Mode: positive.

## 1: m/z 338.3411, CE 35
57.071 (213) (C4H9+)
69.071 (323) (C5H9+)
71.086 (122) (C5H11+)
81.070 (150) (C6H9+)
83.086 (319) (C6H11+)
95.086 (176) (C7H11+)
97.102 (261) (C7H13+)
109.101 (108) (C8H13+)
111.117 (128) (C8H15+)
121.101 (117) (C9H13+)
135.117 (114) (C10H15+)
303.304 (146)
321.315 (232) (C22H41O+ (NH3 lost))
338.341 (999) (C22H44NO+ precursor)
Annotation: C22H44NO+; most likely C22H43NO as [M+H]+. No structure assigned. Likely class: Fatty Acyls. Confidence 0.94. Eluted at 8.8 min.

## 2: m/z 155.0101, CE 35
57.034 (106) (C3H5O+ (H3PO4 lost))
98.984 (999) (H4O4P+ (C3H4O lost))
155.010 (205) (C3H8O5P+ precursor)
Annotation: Ion formula C3H8O5P+; adduct and structure open. Confidence 1.00. Eluted at 8.9 min.
Possible structures (probability): 30% Glycerol 3-phosphate, O=P(O)(O)OCC(O)CO as [M+H-H2O]+; 4% glycerol 1,2-cyclic phosphate, O=P1(O)OCC(CO)O1 as [M+H]+; 66% something else

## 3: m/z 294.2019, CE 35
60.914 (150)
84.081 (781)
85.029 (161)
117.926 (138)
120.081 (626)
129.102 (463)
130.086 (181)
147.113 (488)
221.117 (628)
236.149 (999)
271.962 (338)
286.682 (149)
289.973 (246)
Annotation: Low-mass fragments fit 147.113 C6H15N2O2+, 129.102 C6H13N2O+, 120.081 C8H10N+, 85.029 C4H5O2+, 84.081 C5H10N+. No confident formula. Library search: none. Eluted at 8.9 min.

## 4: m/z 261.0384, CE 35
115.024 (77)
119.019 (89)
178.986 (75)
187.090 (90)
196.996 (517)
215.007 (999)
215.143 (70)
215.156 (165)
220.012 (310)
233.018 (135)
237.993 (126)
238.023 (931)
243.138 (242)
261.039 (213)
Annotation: No confident formula. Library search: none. Eluted at 8.9 min.

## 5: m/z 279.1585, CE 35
64.051 (63)
78.891 (68)
78.982 (58)
99.919 (70)
106.137 (64)
149.023 (999) (C8H5O3+)
157.061 (159)
218.760 (354)
256.033 (74)
Annotation: C16H23O4+; most likely C16H22O4 as [M+H]+. No structure assigned. Likely class: Benzene and substituted derivatives. Confidence 0.70. Eluted at 9.1 min.
Possible structures for C16H22O4 [M+H]+ (probability): 17% Octyl hydrogen phthalate, CCCCCCCCOC(=O)c1ccccc1C(=O)O; 5% Dibutyl phthalate, CCCCOC(=O)c1ccccc1C(=O)OCCCC; 4% Diisobutyl phthalate, CC(C)COC(=O)c1ccccc1C(=O)OCC(C)C; 74% something else

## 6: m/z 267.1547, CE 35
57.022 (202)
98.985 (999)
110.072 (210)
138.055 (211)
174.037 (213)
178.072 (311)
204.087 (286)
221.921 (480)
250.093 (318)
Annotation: Ion formula C10H23N2O6+; adduct and structure open. This scan alone may not settle the call. Some main peaks are unassigned, so the spectrum may be mixed. Eluted at 9.1 min.

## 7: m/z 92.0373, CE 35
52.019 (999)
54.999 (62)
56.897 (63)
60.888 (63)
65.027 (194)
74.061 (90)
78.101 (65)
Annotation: Neutral losses: HCN to 65.027. No confident formula. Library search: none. Eluted at 9.1 min.

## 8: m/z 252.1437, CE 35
58.066 (88) (C3H8N+)
60.082 (71) (C3H10N+)
98.078 (34)
104.107 (321) (C5H14NO+)
118.087 (88) (C5H12NO2+)
132.102 (77) (C6H14NO2+)
136.062 (91)
146.998 (30)
164.806 (36)
194.084 (41)
226.793 (46)
235.181 (45)
252.144 (999) (C10H22NO6+ precursor)
Annotation: Tentative composition C10H22NO6+. Confidence 0.57. Eluted at 9.2 min.
Possible structures for C10H22NO6 [M]+ (probability): 14% C[N+](C)(C)CCOC(=O)C(O)C(O)C(O)CO (in silico); 86% something else

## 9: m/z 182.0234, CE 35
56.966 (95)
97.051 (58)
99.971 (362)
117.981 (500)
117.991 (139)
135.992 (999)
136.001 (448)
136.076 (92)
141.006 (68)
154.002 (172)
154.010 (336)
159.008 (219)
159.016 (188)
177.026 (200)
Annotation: No confident formula. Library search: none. Eluted at 9.2 min.

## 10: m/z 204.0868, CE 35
60.082 (85) (C3H10N+)
84.045 (132) (C4H6NO+)
85.029 (999) (C4H5O2+)
96.045 (65) (C5H6NO+)
98.060 (85) (C5H8NO+)
126.055 (258) (C6H8NO2+ (C2H6O3 lost))
138.055 (714) (C7H8NO2+ (CH6O3 lost))
144.065 (259) (C6H10NO3+ (C2H4O2 lost))
146.075 (58)
168.066 (122) (C8H10NO3+ (2 H2O lost))
186.076 (65) (C8H12NO4+ (H2O lost))
204.086 (75) (C8H14NO5+ precursor)
Annotation: Tentatively N-acetylglucosamine, CC(=O)NC1C(O)OC(CO)C(O)C1O (C8H15NO6, [M+H-H2O]+). Confidence 0.57. Eluted at 9.3 min.
Possible structures (probability): 57% N-acetylglucosamine, CC(=O)NC1C(O)OC(CO)C(O)C1O as [M+H-H2O]+; 9% N-Acetyl-glucopyranosylamine, CC(=O)NC1OC(CO)C(O)C(O)C1O as [M+H-H2O]+; 3% CC1=NC2C(O1)OC(CO)C(O)C2O as [M+H]+; 31% something else

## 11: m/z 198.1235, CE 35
60.082 (327) (C3H10N+ protonated trimethylamine)
95.061 (999) (C5H7N2+)
154.134 (624) (C8H16N3+ (CO2 lost))
198.125 (277) (C9H16N3O2+ precursor)
Annotation: Likely Hercynine, C[N+](C)(C)C(Cc1cnc[nH]1)C(=O)[O-] (C9H15N3O2, [M+H]+). Likely class: Carboxylic acids and derivatives. Confidence 0.71. Eluted at 9.3 min.
Possible structures for C9H15N3O2 [M+H]+ (probability): 71% Hercynine, C[N+](C)(C)C(Cc1cnc[nH]1)C(=O)[O-]; 29% something else

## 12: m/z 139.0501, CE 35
56.966 (42)
93.045 (61) (C5H5N2+ (CH2O2 lost))
95.061 (113) (C5H7N2+ (CO2 lost))
121.040 (569) (C6H5N2O+ (H2O lost))
139.050 (999) (C6H7N2O2+ precursor)
Annotation: Likely Urocanic acid, O=C(O)C=Cc1cnc[nH]1 (C6H6N2O2, [M+H]+). Likely class: Azoles. Confidence 0.81. Eluted at 9.3 min.
Possible structures for C6H6N2O2 [M+H]+ (probability): 81% Urocanic acid, O=C(O)C=Cc1cnc[nH]1; 19% something else

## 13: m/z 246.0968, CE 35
122.060 (50) (C7H8NO+)
136.076 (48) (C8H10NO+)
140.071 (35) (C7H10NO2+)
146.081 (37) (C6H12NO3+)
152.071 (145) (C8H10NO2+ (C2H6O4 lost))
154.086 (55) (C8H12NO2+ (C2H4O4 lost))
164.070 (40) (C9H10NO2+ (CH6O4 lost))
169.073 (27) (C8H11NO3+•)
172.060 (39) (C7H10NO4+ (C3H6O2 lost))
182.081 (63) (C9H12NO3+ (CH2O2 + H2O lost))
200.091 (200) (C9H14NO4+ (CH2O2 lost))
210.075 (85)
228.087 (33) (C10H14NO5+ (H2O lost))
246.097 (999) (C10H16NO6+ precursor)
Annotation: Tentatively Mycosporine glycine, COC1=C(NCC(=O)O)CC(O)(CO)CC1=O (C10H15NO6, [M+H]+). Likely class: Carboxylic acids and derivatives. Confidence 0.52. Eluted at 9.4 min.
Possible structures for C10H15NO6 [M+H]+ (probability): 52% Mycosporine glycine, COC1=C(NCC(=O)O)CC(O)(CO)CC1=O; 48% something else

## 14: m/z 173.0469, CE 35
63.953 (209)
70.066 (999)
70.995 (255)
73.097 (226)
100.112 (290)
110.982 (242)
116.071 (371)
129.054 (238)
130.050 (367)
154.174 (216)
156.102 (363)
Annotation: Low-mass fragments fit 70.066 C4H8N+. No confident formula. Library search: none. Eluted at 9.4 min.

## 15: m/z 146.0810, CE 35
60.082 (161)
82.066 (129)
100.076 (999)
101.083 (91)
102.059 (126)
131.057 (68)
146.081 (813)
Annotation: Neutral losses: CH2O2 to 100.076, CH2O2 + H2O to 82.066, C3H2O3 to 60.082. Candidate ion formulas, none certain: C6H12NO3+ 0.93. The first would be C6H11NO3 as [M+H]+. If C6H12NO3+: peaks explained: 100.076 C5H10NO+, 82.066 C5H8N+, 60.082 C3H10N+. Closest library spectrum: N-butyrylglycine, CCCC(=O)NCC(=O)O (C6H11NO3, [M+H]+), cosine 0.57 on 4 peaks; too weak to name it. Eluted at 9.4 min.

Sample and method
MS platform: Q Exactive
Preparation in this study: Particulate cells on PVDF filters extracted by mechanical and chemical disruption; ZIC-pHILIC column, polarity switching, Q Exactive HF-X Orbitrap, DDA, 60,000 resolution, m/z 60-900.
Run details: method: HILIC positive mode DDA; material: marine particulate matter on filter; setting: Puget Sound seawater, 8 m depth, summer; dose: 90 nM; treatment: 13C7,15N-labelled homarine; latitude and longitude as deposited: 48.15 N, 123.01 W; time: 96 hours
Dataset: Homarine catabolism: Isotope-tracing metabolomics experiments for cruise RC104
